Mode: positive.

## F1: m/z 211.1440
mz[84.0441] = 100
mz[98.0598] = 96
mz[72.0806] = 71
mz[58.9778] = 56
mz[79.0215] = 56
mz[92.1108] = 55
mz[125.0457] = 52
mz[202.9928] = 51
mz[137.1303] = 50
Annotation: Ion formula probably C11H19N2O2+. The spectrum may be mixed. Retention time: 10.8 min. CE 50.

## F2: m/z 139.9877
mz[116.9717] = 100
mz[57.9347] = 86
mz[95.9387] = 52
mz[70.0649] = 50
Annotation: Reads as inorganic or metal-containing ion. The spectrum may be mixed. Retention time: 10.8 min. CE 50.

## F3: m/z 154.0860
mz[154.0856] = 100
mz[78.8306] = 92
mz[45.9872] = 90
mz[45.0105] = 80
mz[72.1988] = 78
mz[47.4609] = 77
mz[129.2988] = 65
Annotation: Ion formula C8H12NO2+; adduct and structure open. This scan alone may not settle the call. Some main peaks are unassigned, so the spectrum may be mixed. The spectrum may be mixed. Retention time: 10.8 min. CE 50.

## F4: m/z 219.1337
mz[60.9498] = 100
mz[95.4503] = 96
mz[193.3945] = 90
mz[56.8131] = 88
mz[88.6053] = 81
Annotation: Ion formula C9H19N2O4+; adduct and structure open. This scan alone may not settle the call. Some main peaks are unassigned, so the spectrum may be mixed. Retention time: 10.9 min. CE 50.

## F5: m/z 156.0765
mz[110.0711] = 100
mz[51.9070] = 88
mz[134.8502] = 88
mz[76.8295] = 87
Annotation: Ion C6H10N3O2+, likely [M+H]+ of C6H9N3O2; structure open. Some main peaks are unassigned, so the spectrum may be mixed. The spectrum may be mixed. Retention time: 10.9 min. CE 50.

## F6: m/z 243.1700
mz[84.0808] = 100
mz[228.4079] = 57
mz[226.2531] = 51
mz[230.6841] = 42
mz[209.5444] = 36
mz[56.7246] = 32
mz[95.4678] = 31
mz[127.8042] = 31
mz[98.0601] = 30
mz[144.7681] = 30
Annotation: Ion formula C12H23N2O3+; adduct and structure open. This scan alone may not settle the call. Some main peaks are unassigned, so the spectrum may be mixed. The spectrum may be mixed. Retention time: 10.9 min. CE 50.

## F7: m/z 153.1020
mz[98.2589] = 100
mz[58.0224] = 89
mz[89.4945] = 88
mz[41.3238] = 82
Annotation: Ion formula probably C8H13N2O+. Possibly formed in the source. Some main peaks are unassigned, so the spectrum may be mixed. Retention time: 11.0 min. CE 50.

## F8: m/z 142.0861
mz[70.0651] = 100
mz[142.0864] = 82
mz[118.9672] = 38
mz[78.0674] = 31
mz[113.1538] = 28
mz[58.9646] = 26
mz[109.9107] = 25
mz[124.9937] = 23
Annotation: Ion formula probably C7H12NO2+. Retention time: 11.0 min. CE 50.

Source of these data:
MS platform: Thermo Orbitrap Exploris 240
Run type: blank
Run details: material: Bacterial cells
Dataset: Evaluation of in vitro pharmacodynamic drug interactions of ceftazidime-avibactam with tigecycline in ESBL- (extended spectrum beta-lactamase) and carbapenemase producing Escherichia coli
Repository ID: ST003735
